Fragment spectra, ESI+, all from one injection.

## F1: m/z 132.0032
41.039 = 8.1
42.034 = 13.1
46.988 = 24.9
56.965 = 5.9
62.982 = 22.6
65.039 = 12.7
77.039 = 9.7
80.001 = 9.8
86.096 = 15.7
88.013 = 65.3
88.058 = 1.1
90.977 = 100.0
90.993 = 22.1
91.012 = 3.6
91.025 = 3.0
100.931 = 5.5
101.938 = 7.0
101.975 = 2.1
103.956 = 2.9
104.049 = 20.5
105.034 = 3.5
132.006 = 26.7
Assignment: Reads as salt cluster ion (C3H4NO2Na2+). This scan alone may not settle the call. It comes off at 235 s.

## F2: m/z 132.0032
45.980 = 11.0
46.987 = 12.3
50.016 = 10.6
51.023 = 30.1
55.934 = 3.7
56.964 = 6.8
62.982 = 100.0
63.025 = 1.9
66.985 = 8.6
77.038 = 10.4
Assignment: Reads as inorganic or metal-containing ion. It comes off at 236 s.

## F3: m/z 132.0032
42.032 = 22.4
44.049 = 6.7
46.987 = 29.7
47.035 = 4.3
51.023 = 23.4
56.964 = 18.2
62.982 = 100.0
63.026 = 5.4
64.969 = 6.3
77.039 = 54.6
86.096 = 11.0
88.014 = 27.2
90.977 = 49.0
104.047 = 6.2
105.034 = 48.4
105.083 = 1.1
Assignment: Reads as inorganic or metal-containing ion. It comes off at 235 s.

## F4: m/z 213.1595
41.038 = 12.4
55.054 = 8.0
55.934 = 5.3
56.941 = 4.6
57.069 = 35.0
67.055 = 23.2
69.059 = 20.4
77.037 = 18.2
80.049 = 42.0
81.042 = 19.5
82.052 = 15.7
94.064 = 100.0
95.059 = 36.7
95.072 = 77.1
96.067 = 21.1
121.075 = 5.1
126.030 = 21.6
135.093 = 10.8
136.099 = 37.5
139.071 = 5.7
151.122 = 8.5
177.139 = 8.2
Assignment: Likely formula C11H20N2O2 ([M+H]+, ion C11H21N2O2+). It comes off at 238 s.
Peaks: 41.038 C3H5+ (loss of C8H16N2O2); 55.054 C4H7+ (loss of C7H14N2O2); 57.069 C4H9+ (loss of C7H12N2O2); 67.055 C5H7+ (loss of C6H14N2O2); 80.049 C5H6N+ (loss of C6H15NO2); 94.064 C6H8N+ (loss of C5H13NO2); 136.099 C8H12N2+•; 151.122 C9H15N2+ (loss of C2H6O2)

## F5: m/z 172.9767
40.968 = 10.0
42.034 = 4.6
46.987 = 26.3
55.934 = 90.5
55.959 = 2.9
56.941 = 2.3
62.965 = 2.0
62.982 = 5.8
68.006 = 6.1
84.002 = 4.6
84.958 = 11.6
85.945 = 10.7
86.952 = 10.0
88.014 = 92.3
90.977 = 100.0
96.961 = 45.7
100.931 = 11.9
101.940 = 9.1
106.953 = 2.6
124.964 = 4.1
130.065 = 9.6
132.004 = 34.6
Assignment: Reads as inorganic or metal-containing ion. It comes off at 231 s.

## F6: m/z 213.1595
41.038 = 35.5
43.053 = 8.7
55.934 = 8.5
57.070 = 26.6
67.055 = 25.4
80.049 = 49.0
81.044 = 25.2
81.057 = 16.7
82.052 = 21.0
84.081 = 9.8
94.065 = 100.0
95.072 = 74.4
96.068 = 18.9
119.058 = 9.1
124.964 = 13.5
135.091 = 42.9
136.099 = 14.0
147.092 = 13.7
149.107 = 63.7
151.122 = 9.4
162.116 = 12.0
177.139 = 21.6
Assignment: Likely formula C11H20N2O2 ([M+H]+, ion C11H21N2O2+). It comes off at 237 s.
Peaks: 41.038 C3H5+ (loss of C8H16N2O2); 57.070 C4H9+ (loss of C7H12N2O2); 67.055 C5H7+ (loss of C6H14N2O2); 80.049 C5H6N+ (loss of C6H15NO2); 81.044 C4H5N2+ (loss of C7H16O2); 84.081 C5H10N+ (loss of C6H11NO2); 94.065 C6H8N+ (loss of C5H13NO2); 135.091 C8H11N2+ (loss of C3H10O2); 136.099 C8H12N2+•; 147.092 C9H11N2+ (loss of C2H10O2); 149.107 C9H13N2+ (loss of C2H8O2); 151.122 C9H15N2+ (loss of C2H6O2); 162.116 C10H14N2+•; 177.139 C11H17N2+ (loss of 2 H2O)

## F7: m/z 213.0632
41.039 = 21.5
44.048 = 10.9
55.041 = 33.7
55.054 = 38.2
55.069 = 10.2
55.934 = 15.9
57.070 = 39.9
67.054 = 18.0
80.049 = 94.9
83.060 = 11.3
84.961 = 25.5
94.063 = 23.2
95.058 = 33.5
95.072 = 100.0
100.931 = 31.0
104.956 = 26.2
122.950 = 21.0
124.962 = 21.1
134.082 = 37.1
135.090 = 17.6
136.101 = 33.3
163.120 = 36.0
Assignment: Ion formula C10H10N2NaO2+; adduct and structure open. Another ion of the same compound would help confirm this. It comes off at 239 s.

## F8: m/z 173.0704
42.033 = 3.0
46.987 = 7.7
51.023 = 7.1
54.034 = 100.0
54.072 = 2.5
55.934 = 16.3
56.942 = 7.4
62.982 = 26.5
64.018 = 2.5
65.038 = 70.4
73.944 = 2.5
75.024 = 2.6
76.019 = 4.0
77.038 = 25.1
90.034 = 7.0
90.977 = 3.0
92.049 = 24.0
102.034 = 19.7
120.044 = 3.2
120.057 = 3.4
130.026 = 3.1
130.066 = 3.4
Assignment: Likely formula C10H8N2O ([M+H]+, ion C10H9N2O+). It comes off at 236 s.
Peaks: 51.023 C4H3+ (loss of C6H6N2O); 54.034 C3H4N+ (loss of C7H5NO); 65.038 C5H5+ (loss of C5H4N2O); 77.038 C6H5+ (loss of C4H4N2O); 90.034 C6H4N+ (loss of C4H5NO); 92.049 C6H6N+ (loss of C4H3NO); 102.034 C7H4N+ (loss of C3H5NO)
Structure candidates, most likely first: 0.15 2-ethenyl-3H-quinazolin-4-one, C=Cc1nc2ccccc2c(=O)[nH]1 as [M+H]+; 0.12 2-[(1S)-1-hydroxyethyl]-1H-quinazolin-4-one, CC(O)c1nc(O)c2ccccc2n1 as [M+H-H2O]+; 0.11 1,2-dihydroazeto[2,1-b]quinazolin-8-one, O=c1c2ccccc2nc2n1CC2 as [M+H]+; 0.62 not listed

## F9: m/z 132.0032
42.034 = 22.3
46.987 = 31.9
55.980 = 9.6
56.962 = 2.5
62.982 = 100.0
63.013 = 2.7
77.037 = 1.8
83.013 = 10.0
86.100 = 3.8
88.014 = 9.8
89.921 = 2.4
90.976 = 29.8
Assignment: Reads as inorganic or metal-containing ion. It comes off at 232 s.

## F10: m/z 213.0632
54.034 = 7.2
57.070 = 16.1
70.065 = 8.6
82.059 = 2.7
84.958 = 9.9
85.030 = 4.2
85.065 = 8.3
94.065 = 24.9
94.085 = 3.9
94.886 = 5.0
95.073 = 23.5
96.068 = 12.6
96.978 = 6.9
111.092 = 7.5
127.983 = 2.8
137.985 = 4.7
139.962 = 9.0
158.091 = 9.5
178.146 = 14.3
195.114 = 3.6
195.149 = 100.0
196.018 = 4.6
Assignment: Ion formula C10H10N2NaO2+; adduct and structure open. Another ion of the same compound would help confirm this. Much of the strong signal is not assigned to this ion. It comes off at 239 s.

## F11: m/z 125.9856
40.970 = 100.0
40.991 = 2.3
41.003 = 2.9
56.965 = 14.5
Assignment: Reads as inorganic or metal-containing ion. It comes off at 238 s.

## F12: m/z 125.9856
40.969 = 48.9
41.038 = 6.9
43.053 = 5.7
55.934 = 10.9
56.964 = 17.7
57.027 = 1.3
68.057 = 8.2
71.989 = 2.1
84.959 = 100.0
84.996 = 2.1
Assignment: Reads as inorganic or metal-containing ion. It comes off at 238 s.

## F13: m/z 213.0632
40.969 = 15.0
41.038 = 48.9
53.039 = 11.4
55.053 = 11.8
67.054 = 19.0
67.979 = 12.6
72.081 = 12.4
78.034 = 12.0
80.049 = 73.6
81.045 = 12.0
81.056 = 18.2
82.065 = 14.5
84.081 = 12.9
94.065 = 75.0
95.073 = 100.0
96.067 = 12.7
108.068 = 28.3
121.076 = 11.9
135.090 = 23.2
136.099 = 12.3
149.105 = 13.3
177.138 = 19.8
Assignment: Likely 2-[(1S)-1-hydroxyethyl]-1H-quinazolin-4-one, CC(O)c1nc(O)c2ccccc2n1 (C10H10N2O2, [M+Na]+). Class: Diazanaphthalenes. Another ion of the same compound would help confirm this. It comes off at 234 s.
Peaks: 41.038 C3H5+ (loss of C7H5N2NaO2); 53.039 C4H5+ (loss of C6H5N2NaO2); 67.054 C5H7+ (loss of C5H3N2NaO2); 78.034 C5H4N+ (loss of C5H6NNaO2); 80.049 C5H6N+ (loss of C5H4NNaO2); 81.045 C4H5N2+ (loss of C6H5NaO2); 82.065 C5H8N+ (loss of C5H2NNaO2); 94.065 C6H8N+ (loss of C4H2NNaO2); 108.068 C6H8N2+•; 121.076 C7H9N2+ (loss of C3HNaO2)

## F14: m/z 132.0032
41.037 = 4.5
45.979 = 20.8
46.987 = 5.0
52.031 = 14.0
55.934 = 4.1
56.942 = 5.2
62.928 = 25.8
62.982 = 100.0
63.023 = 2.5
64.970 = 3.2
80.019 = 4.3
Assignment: Reads as inorganic or metal-containing ion. It comes off at 232 s.

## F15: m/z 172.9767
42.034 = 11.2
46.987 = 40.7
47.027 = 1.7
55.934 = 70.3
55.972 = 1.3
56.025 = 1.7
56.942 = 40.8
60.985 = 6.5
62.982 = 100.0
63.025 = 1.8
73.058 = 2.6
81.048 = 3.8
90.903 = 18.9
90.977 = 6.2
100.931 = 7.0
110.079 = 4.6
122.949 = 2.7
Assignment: Reads as inorganic or metal-containing ion. It comes off at 231 s.

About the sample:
Species: Aspergillus section Flavi
Instrument: Agilent Quadrupole Time-of-Flight LC/MS
Medium: Czapek yeast agar (CYA)
Time: 7 days
Material: agar culture plugs
Extract: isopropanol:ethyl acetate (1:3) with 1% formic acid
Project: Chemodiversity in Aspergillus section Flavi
